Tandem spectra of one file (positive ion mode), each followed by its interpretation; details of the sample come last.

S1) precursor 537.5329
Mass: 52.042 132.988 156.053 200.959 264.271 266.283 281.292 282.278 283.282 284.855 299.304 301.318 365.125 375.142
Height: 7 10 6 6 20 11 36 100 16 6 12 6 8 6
Fragment formulas: 282.278 C18H36NO+, 281.292 C18H37N2+. Tentative composition C34H69N2O2+. (p = 0.62). Retention time: 842 s.
Ranked candidates for C34H68N2O2 [M+H]+: 0.32 N-[2-(hexadecanoylamino)ethyl]hexadecanamide, CCCCCCCCCCCCCCCC(=O)NCCNC(=O)CCCCCCCCCCCCCCC | 0.68 none of these

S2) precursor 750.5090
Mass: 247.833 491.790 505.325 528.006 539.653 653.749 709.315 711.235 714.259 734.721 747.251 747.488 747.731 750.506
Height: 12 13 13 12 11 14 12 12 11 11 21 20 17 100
Tentative composition C42H73NO8P+. This scan alone may not settle the call. Retention time: 843 s.

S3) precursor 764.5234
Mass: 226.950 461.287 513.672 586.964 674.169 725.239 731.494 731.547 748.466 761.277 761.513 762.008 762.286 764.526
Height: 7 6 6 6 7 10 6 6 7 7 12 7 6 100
Tentative composition C43H75NO8P+. This scan alone may not settle the call. Retention time: 903 s.

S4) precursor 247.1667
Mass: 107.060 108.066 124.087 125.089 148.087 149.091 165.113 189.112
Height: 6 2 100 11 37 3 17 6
Fragment formulas: 148.087 C8H10N3+, 124.087 C6H10N3+. Tentative composition C12H19N6+. (p = 0.74). Retention time: 977 s.

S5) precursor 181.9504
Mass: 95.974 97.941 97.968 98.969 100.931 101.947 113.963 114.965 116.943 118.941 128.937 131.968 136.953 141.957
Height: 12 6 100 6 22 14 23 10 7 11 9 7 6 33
Reads as inorganic or metal-containing ion. (p = 0.80). Retention time: 1004 s.

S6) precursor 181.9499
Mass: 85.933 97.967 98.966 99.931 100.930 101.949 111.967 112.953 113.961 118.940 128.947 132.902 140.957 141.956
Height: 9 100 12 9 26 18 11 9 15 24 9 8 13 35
Reads as inorganic or metal-containing ion. This scan alone may not settle the call. (p = 0.78). Retention time: 1015 s.

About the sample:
Species: Mus musculus
Mass spectrometer: maXis
Preparation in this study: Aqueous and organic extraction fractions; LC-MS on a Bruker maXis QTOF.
Extract: aqueous
Material: stool
Study: Mouse dataset
Keywords: Mouse
Repository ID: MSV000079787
